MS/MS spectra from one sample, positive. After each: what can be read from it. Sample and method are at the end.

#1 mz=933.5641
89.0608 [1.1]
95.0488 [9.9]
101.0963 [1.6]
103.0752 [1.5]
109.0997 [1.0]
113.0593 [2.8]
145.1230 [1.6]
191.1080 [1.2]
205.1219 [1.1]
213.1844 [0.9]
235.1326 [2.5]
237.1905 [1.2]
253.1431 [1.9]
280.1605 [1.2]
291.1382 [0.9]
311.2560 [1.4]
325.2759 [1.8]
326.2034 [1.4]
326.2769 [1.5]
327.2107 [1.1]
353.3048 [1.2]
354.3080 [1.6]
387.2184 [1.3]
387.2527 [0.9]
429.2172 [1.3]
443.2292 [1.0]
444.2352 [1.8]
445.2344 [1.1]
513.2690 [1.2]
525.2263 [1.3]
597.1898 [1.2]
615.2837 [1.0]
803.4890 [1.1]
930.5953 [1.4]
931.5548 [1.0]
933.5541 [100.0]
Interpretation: Low-mass fragments fit 145.1230 C8H17O2+, 89.0608 C4H9O2+. Elutes at 28.6 min.

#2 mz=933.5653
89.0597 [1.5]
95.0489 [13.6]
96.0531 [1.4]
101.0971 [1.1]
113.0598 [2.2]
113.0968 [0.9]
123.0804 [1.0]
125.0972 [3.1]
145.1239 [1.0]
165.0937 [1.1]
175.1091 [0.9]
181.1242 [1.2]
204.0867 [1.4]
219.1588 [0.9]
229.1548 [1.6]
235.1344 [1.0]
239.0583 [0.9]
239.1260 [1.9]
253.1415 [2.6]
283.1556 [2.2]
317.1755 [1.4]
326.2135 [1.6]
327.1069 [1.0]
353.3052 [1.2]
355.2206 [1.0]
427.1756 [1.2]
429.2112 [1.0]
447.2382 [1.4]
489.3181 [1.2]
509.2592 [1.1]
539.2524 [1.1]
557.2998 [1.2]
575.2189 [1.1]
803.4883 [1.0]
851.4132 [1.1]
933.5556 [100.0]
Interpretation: Low-mass fragments fit 125.0972 C8H13O+, 113.0968 C7H13O+, 101.0971 C6H13O+, 89.0597 C4H9O2+. Elutes at 28.6 min.

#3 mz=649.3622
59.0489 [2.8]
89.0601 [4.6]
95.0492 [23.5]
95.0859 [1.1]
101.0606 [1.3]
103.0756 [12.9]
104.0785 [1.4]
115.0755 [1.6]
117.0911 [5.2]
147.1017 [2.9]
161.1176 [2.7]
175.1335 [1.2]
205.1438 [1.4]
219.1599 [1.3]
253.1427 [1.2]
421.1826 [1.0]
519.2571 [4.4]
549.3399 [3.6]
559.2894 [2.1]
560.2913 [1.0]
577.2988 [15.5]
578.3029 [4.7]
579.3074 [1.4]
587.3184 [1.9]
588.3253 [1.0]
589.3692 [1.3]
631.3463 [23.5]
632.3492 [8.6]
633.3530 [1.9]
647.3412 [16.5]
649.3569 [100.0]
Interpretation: Neutral losses: H2O to 631.3463. Low-mass fragments fit 101.0606 C5H9O2+, 89.0601 C4H9O2+, 59.0489 C3H7O+. Possible markers: 89.0601 (polyethylene glycol unit). Tentative formulas, best first: C33H54NaO11+ 0.11. Elutes at 28.7 min.

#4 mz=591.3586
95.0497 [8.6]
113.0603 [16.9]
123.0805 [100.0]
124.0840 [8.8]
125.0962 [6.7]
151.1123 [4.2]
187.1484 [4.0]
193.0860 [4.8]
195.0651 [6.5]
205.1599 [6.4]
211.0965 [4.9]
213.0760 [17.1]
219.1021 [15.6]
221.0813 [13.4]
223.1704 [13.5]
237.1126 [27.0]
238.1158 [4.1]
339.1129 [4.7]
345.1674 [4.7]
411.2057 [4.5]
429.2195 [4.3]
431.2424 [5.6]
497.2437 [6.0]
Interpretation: Low-mass fragments fit 113.0603 C6H9O2+, 95.0497 C6H7O+. Elutes at 28.7 min.

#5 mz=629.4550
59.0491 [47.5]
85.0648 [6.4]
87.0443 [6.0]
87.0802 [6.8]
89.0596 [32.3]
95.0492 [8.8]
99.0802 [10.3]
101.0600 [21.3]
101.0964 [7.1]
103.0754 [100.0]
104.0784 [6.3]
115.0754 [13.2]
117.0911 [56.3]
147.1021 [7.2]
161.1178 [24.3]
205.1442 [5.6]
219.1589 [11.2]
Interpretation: Low-mass fragments fit 89.0596 C4H9O2+, 87.0443 C4H7O2+, 59.0491 C3H7O+. Possible markers: 89.0596 (polyethylene glycol unit). Elutes at 28.5 min.

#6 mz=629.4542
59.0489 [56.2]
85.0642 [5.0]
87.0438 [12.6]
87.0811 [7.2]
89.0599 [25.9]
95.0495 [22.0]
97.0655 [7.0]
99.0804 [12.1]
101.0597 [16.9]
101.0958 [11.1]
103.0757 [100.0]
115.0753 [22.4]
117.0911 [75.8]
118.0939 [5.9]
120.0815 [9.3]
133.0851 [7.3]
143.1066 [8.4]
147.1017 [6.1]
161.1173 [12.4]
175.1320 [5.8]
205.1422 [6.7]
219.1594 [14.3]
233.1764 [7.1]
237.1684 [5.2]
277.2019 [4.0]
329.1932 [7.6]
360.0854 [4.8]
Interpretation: Low-mass fragments fit 120.0815 C8H10N+, 97.0655 C6H9O+, 89.0599 C4H9O2+, 87.0811 C5H11O+, 87.0438 C4H7O2+, 59.0489 C3H7O+. Possible markers: 89.0599 (polyethylene glycol unit). Tentative formulas, best first: C32H61N4O8+ 0.09. Elutes at 28.2 min.

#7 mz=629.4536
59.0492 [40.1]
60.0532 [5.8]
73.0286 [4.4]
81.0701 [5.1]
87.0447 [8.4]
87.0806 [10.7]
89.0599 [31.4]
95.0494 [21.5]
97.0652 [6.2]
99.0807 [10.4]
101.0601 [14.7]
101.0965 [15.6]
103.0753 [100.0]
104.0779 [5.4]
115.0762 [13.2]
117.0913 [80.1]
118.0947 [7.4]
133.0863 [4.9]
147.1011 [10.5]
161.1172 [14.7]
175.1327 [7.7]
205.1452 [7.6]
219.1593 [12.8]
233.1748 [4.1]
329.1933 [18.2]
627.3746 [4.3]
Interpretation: Low-mass fragments fit 115.0762 C6H11O2+, 89.0599 C4H9O2+, 87.0447 C4H7O2+, 81.0701 C6H9+, 59.0492 C3H7O+. Possible markers: 89.0599 (polyethylene glycol unit). Elutes at 28.2 min.

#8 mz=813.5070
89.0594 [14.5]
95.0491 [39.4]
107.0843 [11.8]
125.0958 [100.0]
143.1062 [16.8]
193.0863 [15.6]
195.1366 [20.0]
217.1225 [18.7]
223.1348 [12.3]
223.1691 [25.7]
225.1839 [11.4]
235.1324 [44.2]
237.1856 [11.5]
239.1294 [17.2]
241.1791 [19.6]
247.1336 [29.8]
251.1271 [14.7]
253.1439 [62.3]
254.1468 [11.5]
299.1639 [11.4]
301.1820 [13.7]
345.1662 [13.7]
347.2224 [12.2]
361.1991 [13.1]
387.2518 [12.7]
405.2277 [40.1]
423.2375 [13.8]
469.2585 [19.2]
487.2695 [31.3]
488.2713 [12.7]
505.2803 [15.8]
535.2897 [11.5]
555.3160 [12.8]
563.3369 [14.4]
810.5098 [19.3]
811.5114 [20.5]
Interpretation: Tentative composition C43H73O14+. Elutes at 28.3 min.
Peaks:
  89.0594 C4H9O2+
  95.0491 C6H7O+
  125.0958 C8H13O+
  143.1062 C8H15O2+
  193.0863 C11H13O3+
  217.1225 C14H17O2+
  223.1691 C14H23O2+
  225.1839 C14H25O2+
  235.1324 C14H19O3+
  237.1856 C15H25O2+
  239.1294 C13H19O4+
  241.1791 C14H25O3+
  247.1336 C15H19O3+
  251.1271 C14H19O4+
  253.1439 C14H21O4+
  299.1639 C19H23O3+
  301.1820 C19H25O3+
  345.1662 C27H21+
  347.2224 C21H31O4+
  361.1991 C21H29O5+
  387.2518 C24H35O4+
  405.2277 C23H33O6+
  423.2375 C23H35O7+
  505.2803 C28H41O8+
  535.2897 C29H43O9+
  555.3160 C29H47O10+

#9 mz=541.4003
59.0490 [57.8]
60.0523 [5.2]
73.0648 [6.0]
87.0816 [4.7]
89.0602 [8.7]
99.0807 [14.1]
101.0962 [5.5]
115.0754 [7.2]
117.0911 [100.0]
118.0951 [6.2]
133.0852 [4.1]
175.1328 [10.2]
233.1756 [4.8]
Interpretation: [M+H]+ of C27H56O10, probably PPG (9), CC(O)COC(C)COC(C)COC(C)COC(C)COC(C)COC(C)COC(C)COC(C)CO. Elutes at 28.9 min.
Chance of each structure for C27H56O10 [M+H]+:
  89% PPG (9), CC(O)COC(C)COC(C)COC(C)COC(C)COC(C)COC(C)COC(C)COC(C)CO
  11% not listed
Peaks:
  59.0490 C3H7O+
  73.0648 C4H9O+
  87.0816 C5H11O+
  89.0602 C4H9O2+ (*COC(C)CO)
  99.0807 C6H11O+
  101.0962 C6H13O+
  115.0754 C6H11O2+
  117.0911 C6H13O2+
  133.0852 C6H13O3+
  175.1328 C9H19O3+
  233.1756 C12H25O4+

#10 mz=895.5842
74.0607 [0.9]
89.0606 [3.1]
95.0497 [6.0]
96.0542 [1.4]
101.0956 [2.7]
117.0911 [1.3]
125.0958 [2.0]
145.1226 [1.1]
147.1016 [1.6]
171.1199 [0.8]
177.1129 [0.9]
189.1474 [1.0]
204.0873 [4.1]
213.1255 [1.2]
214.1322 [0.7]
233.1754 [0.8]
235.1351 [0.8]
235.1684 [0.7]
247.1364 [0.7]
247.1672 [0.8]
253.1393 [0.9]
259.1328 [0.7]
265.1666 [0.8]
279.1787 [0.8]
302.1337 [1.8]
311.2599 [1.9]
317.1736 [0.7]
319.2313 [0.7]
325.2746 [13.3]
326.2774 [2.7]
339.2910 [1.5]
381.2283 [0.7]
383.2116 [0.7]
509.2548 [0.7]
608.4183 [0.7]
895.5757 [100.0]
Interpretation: Low-mass fragments fit 95.0497 C6H7O+, 89.0606 C4H9O2+, 74.0607 C3H8NO+. Possible markers: 89.0606 (polyethylene glycol unit). Elutes at 28.4 min.

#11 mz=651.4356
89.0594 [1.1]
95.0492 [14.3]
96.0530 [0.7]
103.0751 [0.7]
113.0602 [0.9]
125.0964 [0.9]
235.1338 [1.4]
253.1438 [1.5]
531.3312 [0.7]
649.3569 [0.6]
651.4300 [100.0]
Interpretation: Low-mass fragments fit 113.0602 C6H9O2+, 89.0594 C4H9O2+. Elutes at 28.1 min.

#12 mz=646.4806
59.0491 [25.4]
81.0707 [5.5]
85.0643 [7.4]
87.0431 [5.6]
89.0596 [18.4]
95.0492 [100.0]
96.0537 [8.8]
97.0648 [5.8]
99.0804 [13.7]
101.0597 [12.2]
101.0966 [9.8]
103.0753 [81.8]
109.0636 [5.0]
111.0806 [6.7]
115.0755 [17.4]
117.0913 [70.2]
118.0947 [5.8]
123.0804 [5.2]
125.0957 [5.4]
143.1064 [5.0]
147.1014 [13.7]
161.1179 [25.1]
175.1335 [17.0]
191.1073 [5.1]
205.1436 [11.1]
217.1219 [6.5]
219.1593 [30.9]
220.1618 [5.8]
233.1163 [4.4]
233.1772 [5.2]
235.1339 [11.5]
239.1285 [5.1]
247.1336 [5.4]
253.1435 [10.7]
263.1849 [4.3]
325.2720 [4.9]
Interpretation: Low-mass fragments fit 161.1179 C8H17O3+, 101.0966 C6H13O+, 89.0596 C4H9O2+, 87.0431 C4H7O2+, 81.0707 C6H9+, 59.0491 C3H7O+. Possible markers: 89.0596 (polyethylene glycol unit). Elutes at 28.2 min.

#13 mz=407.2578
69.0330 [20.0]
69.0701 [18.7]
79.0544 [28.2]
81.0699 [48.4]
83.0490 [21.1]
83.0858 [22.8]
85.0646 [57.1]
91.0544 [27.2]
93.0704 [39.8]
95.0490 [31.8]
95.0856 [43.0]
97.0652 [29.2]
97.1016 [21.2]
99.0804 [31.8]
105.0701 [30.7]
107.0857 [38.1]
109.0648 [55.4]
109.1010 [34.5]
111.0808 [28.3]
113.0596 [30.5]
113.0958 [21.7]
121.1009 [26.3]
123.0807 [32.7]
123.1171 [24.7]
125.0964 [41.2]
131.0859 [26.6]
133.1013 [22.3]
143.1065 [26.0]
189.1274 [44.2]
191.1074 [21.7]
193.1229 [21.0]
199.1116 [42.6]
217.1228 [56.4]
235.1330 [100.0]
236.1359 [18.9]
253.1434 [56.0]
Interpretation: Low-mass fragments fit 133.1013 C10H13+, 131.0859 C10H11+, 123.1171 C9H15+, 121.1009 C9H13+, 109.1010 C8H13+, 107.0857 C8H11+, 105.0701 C8H9+, 97.1016 C7H13+, 95.0856 C7H11+, 93.0704 C7H9+, 91.0544 C7H7+, 83.0858 C6H11+, 81.0699 C6H9+, 79.0544 C6H7+, 69.0701 C5H9+. Possible markers: 91.0544 (benzyl or tropylium). Tentative formulas, best first: C22H35N2O5+ 0.41. Elutes at 28.6 min.

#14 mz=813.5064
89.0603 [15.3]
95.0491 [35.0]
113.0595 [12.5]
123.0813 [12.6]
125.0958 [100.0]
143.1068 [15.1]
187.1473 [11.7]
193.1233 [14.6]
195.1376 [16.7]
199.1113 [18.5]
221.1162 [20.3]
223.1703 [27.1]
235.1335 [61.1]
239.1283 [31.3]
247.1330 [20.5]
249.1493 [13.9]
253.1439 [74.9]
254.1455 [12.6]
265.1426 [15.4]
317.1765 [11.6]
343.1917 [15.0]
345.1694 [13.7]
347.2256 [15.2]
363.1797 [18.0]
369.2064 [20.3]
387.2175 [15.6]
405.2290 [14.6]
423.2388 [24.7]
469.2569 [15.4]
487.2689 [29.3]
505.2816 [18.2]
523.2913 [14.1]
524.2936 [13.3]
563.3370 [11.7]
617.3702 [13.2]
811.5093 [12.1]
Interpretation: Ion C43H73O14+, likely [M+H]+ of C43H72O14; structure open. Elutes at 28.3 min.
Peaks:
  89.0603 C4H9O2+
  95.0491 C6H7O+
  113.0595 C6H9O2+
  123.0813 C8H11O+
  125.0958 C8H13O+
  143.1068 C8H15O2+
  187.1473 C14H19+
  193.1233 C12H17O2+
  195.1376 C12H19O2+
  199.1113 C14H15O+
  221.1162 C13H17O3+
  223.1703 C14H23O2+
  235.1335 C14H19O3+
  239.1283 C13H19O4+
  247.1330 C15H19O3+
  249.1493 C15H21O3+
  253.1439 C14H21O4+
  265.1426 C15H21O4+
  317.1765 C19H25O4+
  343.1917 C21H27O4+
  345.1694 C20H25O5+
  363.1797 C20H27O6+
  369.2064 C23H29O4+
  387.2175 C23H31O5+
  405.2290 C23H33O6+
  423.2388 C23H35O7+
  505.2816 C28H41O8+
  523.2913 C28H43O9+
  617.3702 C28H57O14+

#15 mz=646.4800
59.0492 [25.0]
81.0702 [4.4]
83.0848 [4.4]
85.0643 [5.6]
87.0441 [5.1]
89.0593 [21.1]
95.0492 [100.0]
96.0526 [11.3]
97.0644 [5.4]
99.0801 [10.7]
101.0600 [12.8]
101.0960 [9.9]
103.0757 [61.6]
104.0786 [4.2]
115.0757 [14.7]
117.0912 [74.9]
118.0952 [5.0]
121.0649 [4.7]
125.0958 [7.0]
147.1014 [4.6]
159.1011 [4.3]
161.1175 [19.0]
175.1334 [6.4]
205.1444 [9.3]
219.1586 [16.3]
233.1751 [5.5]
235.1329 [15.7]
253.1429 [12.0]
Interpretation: Low-mass fragments fit 89.0593 C4H9O2+, 87.0441 C4H7O2+, 59.0492 C3H7O+. Possible markers: 89.0593 (polyethylene glycol unit). Elutes at 28.2 min.

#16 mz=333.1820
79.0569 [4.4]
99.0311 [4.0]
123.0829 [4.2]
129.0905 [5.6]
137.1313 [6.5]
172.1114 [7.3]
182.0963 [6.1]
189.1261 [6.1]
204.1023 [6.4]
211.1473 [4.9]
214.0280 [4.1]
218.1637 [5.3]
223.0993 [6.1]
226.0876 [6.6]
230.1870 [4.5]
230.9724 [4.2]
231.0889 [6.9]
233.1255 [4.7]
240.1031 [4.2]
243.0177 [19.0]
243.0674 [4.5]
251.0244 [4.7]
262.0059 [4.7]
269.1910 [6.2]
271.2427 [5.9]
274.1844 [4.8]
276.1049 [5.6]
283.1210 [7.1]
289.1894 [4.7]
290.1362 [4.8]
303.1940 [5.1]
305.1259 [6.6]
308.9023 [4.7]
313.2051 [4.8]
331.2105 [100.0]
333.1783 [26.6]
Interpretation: Composition C16H26N2NaO4+; not identified further. Another ion of the same compound would help confirm this. Some main peaks are unassigned, so the spectrum may be mixed. Elutes at 29.2 min.

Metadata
Organism or sample type: Nocardia
MS platform: maXis
Preparation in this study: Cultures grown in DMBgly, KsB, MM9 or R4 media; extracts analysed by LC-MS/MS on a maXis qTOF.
This injection: medium: MM9; strain: IFM0406
Dataset: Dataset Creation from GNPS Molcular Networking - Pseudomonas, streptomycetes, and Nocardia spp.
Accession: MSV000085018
